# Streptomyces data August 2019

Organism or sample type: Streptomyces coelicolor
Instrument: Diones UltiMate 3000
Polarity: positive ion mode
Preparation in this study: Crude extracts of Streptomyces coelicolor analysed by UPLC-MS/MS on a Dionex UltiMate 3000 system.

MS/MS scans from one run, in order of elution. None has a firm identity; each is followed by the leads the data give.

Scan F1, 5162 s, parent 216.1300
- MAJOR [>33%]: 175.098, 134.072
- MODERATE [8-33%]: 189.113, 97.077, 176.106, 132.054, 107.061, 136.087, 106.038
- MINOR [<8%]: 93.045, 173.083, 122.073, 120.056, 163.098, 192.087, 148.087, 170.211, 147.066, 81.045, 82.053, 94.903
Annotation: Small ions: 97.077 C5H9N2+.

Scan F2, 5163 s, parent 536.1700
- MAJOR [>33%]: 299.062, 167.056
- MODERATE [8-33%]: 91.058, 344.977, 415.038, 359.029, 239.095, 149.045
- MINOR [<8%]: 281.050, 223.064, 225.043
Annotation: Likely siloxane background ion. Confidence 0.95.

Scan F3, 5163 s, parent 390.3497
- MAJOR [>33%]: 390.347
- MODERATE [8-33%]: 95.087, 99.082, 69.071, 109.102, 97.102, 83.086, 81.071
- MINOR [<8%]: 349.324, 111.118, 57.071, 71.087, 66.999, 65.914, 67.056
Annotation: Ion formula probably C24H44N3O+. Confidence 0.51.
Annotated peaks: 69.071 = C5H9+ | 71.087 = C5H11+ | 81.071 = C6H9+ | 83.086 = C6H11+ | 95.087 = C7H11+ | 97.102 = C7H13+ | 99.082 = C6H11O+ | 109.102 = C8H13+ | 111.118 = C8H15+ | 349.324 = C22H41N2O+ | 390.347 = C24H44N3O+ precursor

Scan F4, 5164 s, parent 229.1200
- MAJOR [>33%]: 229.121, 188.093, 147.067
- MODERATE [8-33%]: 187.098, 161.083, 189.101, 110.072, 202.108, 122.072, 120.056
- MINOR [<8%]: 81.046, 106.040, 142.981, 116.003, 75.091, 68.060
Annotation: Ion formula probably C11H13N6+. Confidence 0.66.
Annotated peaks: 81.046 = C4H5N2+ | 106.040 = C5H4N3+ | 110.072 = C5H8N3+ | 120.056 = C6H6N3+ | 122.072 = C6H8N3+ | 147.067 = C7H7N4+ | 161.083 = C8H9N4+ | 187.098 = C10H11N4+ | 188.093 = C9H10N5+ | 189.101 = C9H11N5+• | 202.108 = C10H12N5+ | 229.121 = C11H13N6+ precursor

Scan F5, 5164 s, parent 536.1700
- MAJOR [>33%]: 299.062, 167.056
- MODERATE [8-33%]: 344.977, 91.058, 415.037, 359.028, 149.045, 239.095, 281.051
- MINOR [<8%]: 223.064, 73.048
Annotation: Likely siloxane background ion. Confidence 0.95.

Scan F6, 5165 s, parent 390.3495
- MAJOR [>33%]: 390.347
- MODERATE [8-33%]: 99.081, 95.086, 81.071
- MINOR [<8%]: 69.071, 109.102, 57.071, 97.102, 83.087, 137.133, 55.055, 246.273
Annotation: Ion formula probably C24H44N3O+. Confidence 0.51.
Annotated peaks: 55.055 = C4H7+ | 69.071 = C5H9+ | 81.071 = C6H9+ | 95.086 = C7H11+ | 97.102 = C7H13+ | 99.081 = C6H11O+ | 109.102 = C8H13+ | 137.133 = C10H17+ | 390.347 = C24H44N3O+ precursor

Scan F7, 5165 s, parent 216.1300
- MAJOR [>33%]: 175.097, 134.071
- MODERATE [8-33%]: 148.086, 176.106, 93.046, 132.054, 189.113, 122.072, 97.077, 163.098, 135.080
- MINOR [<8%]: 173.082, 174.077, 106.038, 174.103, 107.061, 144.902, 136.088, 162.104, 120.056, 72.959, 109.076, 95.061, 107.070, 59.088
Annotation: Small ions: 109.076 C6H9N2+, 107.070 C4H11O3+, 97.077 C5H9N2+, 95.061 C5H7N2+.

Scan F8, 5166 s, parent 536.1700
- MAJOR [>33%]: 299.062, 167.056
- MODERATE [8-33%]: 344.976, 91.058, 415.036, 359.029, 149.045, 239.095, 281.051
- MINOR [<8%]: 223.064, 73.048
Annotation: Likely siloxane background ion. Confidence 0.95.

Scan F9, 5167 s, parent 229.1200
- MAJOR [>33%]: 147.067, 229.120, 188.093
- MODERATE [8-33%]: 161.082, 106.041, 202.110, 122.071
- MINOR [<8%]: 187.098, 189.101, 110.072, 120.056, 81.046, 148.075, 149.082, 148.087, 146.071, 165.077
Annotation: Ion formula probably C11H13N6+. Confidence 0.57.
Annotated peaks: 81.046 = C4H5N2+ | 106.041 = C5H4N3+ | 110.072 = C5H8N3+ | 120.056 = C6H6N3+ | 122.071 = C6H8N3+ | 146.071 = C8H8N3+ | 147.067 = C7H7N4+ | 148.087 = C8H10N3+ | 149.082 = C7H9N4+ | 161.082 = C8H9N4+ | 187.098 = C10H11N4+ | 188.093 = C9H10N5+ | 202.110 = C10H12N5+ | 229.120 = C11H13N6+ precursor

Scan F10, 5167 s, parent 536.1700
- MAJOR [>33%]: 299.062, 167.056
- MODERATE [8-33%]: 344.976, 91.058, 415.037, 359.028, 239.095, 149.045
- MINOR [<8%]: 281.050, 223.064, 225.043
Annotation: Likely siloxane background ion. Confidence 0.95.

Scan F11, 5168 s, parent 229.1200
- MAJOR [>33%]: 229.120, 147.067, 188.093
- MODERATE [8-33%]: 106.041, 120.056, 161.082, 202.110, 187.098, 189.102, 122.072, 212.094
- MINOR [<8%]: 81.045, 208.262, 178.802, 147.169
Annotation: Ion formula probably C11H13N6+. Confidence 0.66.
Annotated peaks: 81.045 = C4H5N2+ | 106.041 = C5H4N3+ | 120.056 = C6H6N3+ | 122.072 = C6H8N3+ | 147.067 = C7H7N4+ | 161.082 = C8H9N4+ | 187.098 = C10H11N4+ | 188.093 = C9H10N5+ | 202.110 = C10H12N5+ | 212.094 = C11H10N5+ | 229.120 = C11H13N6+ precursor

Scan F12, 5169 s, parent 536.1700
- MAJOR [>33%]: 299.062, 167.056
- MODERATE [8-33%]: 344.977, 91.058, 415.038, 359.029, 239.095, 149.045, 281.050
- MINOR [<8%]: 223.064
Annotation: Likely siloxane background ion. Confidence 0.95.

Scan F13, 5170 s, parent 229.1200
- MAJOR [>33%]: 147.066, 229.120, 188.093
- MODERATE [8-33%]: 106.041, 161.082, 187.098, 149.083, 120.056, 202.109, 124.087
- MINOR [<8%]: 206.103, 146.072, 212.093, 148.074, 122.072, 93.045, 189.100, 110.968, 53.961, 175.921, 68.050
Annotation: Ion formula probably C11H13N6+. Confidence 0.66.
Annotated peaks: 68.050 = C4H6N+ | 93.045 = C5H5N2+ | 106.041 = C5H4N3+ | 120.056 = C6H6N3+ | 122.072 = C6H8N3+ | 124.087 = C6H10N3+ | 146.072 = C8H8N3+ | 147.066 = C7H7N4+ | 149.083 = C7H9N4+ | 161.082 = C8H9N4+ | 187.098 = C10H11N4+ | 188.093 = C9H10N5+ | 202.109 = C10H12N5+ | 212.093 = C11H10N5+ | 229.120 = C11H13N6+ precursor

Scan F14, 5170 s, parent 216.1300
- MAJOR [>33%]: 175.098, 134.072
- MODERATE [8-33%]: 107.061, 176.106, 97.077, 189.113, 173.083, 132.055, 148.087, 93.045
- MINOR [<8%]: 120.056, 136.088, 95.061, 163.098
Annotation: Small ions: 97.077 C5H9N2+, 95.061 C5H7N2+.

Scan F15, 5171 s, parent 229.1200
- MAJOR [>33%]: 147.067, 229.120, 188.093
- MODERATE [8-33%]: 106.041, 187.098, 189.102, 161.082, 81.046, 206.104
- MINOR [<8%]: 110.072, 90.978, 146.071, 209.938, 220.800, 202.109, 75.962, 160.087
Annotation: Ion formula probably C11H13N6+. Confidence 0.66.
Annotated peaks: 81.046 = C4H5N2+ | 106.041 = C5H4N3+ | 110.072 = C5H8N3+ | 146.071 = C8H8N3+ | 147.067 = C7H7N4+ | 160.087 = C9H10N3+ | 161.082 = C8H9N4+ | 187.098 = C10H11N4+ | 188.093 = C9H10N5+ | 189.102 = C9H11N5+• | 202.109 = C10H12N5+ | 229.120 = C11H13N6+ precursor

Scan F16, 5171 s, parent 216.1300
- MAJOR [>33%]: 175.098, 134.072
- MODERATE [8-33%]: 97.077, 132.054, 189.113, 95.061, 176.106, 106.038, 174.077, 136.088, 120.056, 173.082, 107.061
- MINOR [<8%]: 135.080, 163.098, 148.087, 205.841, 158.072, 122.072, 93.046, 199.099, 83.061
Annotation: Small ions: 97.077 C5H9N2+, 95.061 C5H7N2+, 83.061 C4H7N2+.
